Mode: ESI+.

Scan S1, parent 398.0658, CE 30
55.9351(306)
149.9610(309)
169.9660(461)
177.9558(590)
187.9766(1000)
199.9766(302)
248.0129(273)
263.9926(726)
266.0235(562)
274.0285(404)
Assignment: Reads as inorganic or metal-containing ion. (p = 0.80).

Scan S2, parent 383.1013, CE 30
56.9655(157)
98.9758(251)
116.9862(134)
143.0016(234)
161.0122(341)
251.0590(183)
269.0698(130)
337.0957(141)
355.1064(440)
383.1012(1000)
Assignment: Probably not a sample metabolite as such: calcium adduct ion, CaC16H23O8+. (p = 0.83).

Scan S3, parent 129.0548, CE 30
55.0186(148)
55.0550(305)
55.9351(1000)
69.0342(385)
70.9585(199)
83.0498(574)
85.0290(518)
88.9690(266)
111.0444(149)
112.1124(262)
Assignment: Losses from the precursor: H2O to 111.0444, CH2O2 to 83.0498, C2H4O2 to 69.0342, C2H2O3 to 55.0550. Low-mass fragments fit 111.0444 C6H7O2+, 85.0290 C4H5O2+, 83.0498 C5H7O+.

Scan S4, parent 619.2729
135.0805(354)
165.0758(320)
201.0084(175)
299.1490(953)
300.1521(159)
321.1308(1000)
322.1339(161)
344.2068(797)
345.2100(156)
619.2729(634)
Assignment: Low-mass fragments fit 135.0805 C9H11O+.

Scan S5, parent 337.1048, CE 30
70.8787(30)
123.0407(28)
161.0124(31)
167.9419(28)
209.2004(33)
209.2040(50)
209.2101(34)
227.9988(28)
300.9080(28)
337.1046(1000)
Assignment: Ion formula C15H22KO6+; adduct and structure open. Another ion of the same compound would help confirm this.

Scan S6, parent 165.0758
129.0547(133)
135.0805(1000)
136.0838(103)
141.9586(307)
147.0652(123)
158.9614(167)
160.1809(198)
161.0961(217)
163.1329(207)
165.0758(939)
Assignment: Ion formula probably C6H13O5+. Much of the strong signal is not assigned to this ion.

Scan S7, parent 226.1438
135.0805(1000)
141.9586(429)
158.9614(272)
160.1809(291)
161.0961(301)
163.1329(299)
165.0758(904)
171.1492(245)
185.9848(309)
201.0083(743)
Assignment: Ion formula probably C12H20NO3+. Much of the strong signal is not assigned to this ion.

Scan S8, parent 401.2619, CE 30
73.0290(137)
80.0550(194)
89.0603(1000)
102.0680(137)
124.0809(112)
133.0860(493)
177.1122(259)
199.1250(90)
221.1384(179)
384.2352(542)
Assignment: Low-mass fragments fit 133.0860 C6H13O3+, 89.0603 C4H9O2+, 73.0290 C3H5O2+.

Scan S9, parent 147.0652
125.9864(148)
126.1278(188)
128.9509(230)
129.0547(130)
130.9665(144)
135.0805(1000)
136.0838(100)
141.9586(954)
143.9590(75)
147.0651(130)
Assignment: Likely formula C6H10O4 ([M+H]+, ion C6H11O4+). Much of the strong signal is not assigned to this ion.

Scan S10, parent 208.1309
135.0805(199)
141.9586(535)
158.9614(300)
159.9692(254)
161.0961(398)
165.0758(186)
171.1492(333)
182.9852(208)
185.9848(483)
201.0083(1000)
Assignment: Unassigned.

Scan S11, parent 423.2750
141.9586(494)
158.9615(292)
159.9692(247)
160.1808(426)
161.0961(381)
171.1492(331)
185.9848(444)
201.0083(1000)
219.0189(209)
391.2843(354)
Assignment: Unassigned.

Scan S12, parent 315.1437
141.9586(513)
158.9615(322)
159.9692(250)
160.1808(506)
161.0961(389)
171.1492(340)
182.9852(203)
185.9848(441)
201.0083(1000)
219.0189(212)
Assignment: Ion formula C15H23O7+; adduct and structure open. A better scan would help confirm this. Much of the strong signal is not assigned to this ion.

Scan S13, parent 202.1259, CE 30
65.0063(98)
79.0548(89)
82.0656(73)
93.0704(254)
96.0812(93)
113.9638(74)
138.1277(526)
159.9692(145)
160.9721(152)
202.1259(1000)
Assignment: Likely 9-methanesulfinylnonanenitrile, C[S+]([O-])CCCCCCCCC#N (C10H19NOS, [M+H]+). Class: Sulfoxides. (p = 0.88).
Structure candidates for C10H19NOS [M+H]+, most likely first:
  9-methanesulfinylnonanenitrile, C[S+]([O-])CCCCCCCCC#N: 88%
  other: 12%
Peak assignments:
  65.0063 = CH5OS+
  79.0548 = C6H7+
  82.0656 = C5H8N+ (piece *CCCCC#N)
  93.0704 = C7H9+
  96.0812 = C6H10N+ (piece *CCCCCC#N)
  138.1277 = C9H16N+ (piece *CCCCCCCCC#N)
  202.1259 = C10H20NOS+ precursor

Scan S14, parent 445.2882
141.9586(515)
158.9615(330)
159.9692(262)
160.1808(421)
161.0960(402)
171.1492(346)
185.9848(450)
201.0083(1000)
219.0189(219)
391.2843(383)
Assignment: Unassigned.

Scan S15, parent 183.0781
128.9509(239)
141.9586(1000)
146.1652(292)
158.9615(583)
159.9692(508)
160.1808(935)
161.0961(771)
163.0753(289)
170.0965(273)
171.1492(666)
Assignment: Not annotated.

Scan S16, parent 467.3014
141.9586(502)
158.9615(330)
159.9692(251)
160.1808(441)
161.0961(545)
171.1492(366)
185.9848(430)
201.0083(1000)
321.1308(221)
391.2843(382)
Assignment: No annotation.

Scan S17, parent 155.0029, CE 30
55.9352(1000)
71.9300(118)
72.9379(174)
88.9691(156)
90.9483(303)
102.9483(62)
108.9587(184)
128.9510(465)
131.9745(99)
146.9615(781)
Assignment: Reads as inorganic or metal-containing ion. (p = 0.80).

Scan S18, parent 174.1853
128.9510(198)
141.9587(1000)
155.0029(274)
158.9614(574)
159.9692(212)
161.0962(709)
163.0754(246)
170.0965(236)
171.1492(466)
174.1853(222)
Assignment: Ion formula probably C10H24NO+. Much of the strong signal is not assigned to this ion.

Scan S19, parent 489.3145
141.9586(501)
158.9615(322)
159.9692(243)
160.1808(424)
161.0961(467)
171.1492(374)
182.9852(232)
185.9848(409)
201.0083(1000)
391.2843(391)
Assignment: Low-mass fragments fit 160.1808 C8H22N3+.

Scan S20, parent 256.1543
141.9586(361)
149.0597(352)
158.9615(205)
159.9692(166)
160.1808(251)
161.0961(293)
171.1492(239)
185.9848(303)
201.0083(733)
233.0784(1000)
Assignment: Unknown.

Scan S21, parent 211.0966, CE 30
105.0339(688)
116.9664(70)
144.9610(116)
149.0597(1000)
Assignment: Ion formula probably C11H15O4+. This spectrum alone may not be enough to confirm it. (p = 0.58).
Structure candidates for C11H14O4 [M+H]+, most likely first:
  2-(2-Hydroxyethoxy)ethyl benzoate, O=C(OCCOCCO)c1ccccc1: 43%
  other: 57%
Peak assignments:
  105.0339 = C7H5O+
  149.0597 = C9H9O2+ (loss of C2H6O2)

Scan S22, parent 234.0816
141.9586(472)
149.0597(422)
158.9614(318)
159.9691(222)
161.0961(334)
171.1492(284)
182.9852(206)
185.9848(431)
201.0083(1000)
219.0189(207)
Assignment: Unassigned.

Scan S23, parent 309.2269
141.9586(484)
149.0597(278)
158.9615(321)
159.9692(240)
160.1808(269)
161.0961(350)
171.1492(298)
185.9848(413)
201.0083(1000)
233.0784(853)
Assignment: Ion formula C15H33O6+; adduct and structure open. A better scan would help confirm this. Much of the strong signal is not assigned to this ion.

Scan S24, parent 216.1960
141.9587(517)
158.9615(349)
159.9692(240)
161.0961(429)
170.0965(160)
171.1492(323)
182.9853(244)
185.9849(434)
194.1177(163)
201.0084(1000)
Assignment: Ion formula probably C12H26NO2+. Much of the strong signal is not assigned to this ion.

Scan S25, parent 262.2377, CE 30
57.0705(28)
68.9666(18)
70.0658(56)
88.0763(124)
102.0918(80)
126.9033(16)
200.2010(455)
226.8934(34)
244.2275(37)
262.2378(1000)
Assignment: Tentatively 2-[2-(2-hydroxyethoxy)ethyl-octylamino]ethanol, CCCCCCCCN(CCO)CCOCCO (C14H31NO3, [M+H]+). (p = 0.69).
Structure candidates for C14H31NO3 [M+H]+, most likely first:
  2-[2-(2-hydroxyethoxy)ethyl-octylamino]ethanol, CCCCCCCCN(CCO)CCOCCO: 69%
  other: 31%
Peak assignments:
  57.0705 = C4H9+
  70.0658 = C4H8N+
  88.0763 = C4H10NO+
  102.0918 = C5H12NO+
  200.2010 = C12H26NO+ (loss of C2H6O2)
  244.2275 = C14H30NO2+ (loss of H2O)
  262.2378 = C14H32NO3+ precursor

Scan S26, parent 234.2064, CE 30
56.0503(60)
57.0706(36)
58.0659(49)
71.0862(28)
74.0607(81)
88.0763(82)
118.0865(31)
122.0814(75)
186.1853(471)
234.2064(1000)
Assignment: Tentatively N,N-bis(2-hydroxyethyl)octan-1-amine oxide, CCCCCCCC[N+]([O-])(CCO)CCO (C12H27NO3, [M+H]+). (p = 0.53).
Structure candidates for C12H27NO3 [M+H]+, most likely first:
  N,N-bis(2-hydroxyethyl)octan-1-amine oxide, CCCCCCCC[N+]([O-])(CCO)CCO: 53%
  CCCCC(CC)C[N+]([O-])(CCO)CCO (in silico): 3%
  other: 44%
Peak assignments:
  56.0503 = C3H6N+
  57.0706 = C4H9+
  58.0659 = C3H8N+
  71.0862 = C5H11+
  74.0607 = C3H8NO+
  88.0763 = C4H10NO+
  118.0865 = C5H12NO2+
  122.0814 = C4H12NO3+
  186.1853 = C11H24NO+ (loss of CH4O2)
  234.2064 = C12H28NO3+ precursor

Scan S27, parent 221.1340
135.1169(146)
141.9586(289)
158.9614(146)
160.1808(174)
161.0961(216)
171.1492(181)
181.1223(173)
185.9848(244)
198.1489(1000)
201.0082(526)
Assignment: Low-mass fragments fit 135.1169 C10H15+.

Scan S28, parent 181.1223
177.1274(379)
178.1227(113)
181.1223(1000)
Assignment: Ion formula probably C11H17O2+. Another ion of the same compound would help confirm this.

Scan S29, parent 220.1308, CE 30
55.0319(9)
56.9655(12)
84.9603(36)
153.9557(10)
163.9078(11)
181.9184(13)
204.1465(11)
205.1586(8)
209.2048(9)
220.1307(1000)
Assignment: Ion formula probably C11H19NNaO2+. Another ion of the same compound would help confirm this.

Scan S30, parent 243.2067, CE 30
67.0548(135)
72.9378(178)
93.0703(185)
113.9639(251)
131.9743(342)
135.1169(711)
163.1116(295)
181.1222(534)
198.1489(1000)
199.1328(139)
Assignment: Losses from the precursor: C2H7N to 198.1489. Low-mass fragments fit 135.1169 C10H15+, 67.0548 C5H7+.

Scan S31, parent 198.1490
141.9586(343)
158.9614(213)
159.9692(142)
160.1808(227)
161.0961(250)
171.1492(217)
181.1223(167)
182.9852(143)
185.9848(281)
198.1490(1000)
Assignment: Ion formula probably C11H20NO2+. Much of the strong signal is not assigned to this ion.

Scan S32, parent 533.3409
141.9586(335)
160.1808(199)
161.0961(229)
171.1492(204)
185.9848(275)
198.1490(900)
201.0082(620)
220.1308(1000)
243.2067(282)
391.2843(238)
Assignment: Low-mass fragments fit 160.1808 C8H22N3+.

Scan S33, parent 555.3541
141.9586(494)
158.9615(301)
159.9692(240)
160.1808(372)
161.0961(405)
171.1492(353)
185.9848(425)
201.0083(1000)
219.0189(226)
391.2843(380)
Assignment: Unassigned.

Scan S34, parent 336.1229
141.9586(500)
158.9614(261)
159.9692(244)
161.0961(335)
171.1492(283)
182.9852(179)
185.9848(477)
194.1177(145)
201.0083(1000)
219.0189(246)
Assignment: Probably not a sample metabolite as such: iron adduct ion, FeC13H28O6+. (p = 0.58).
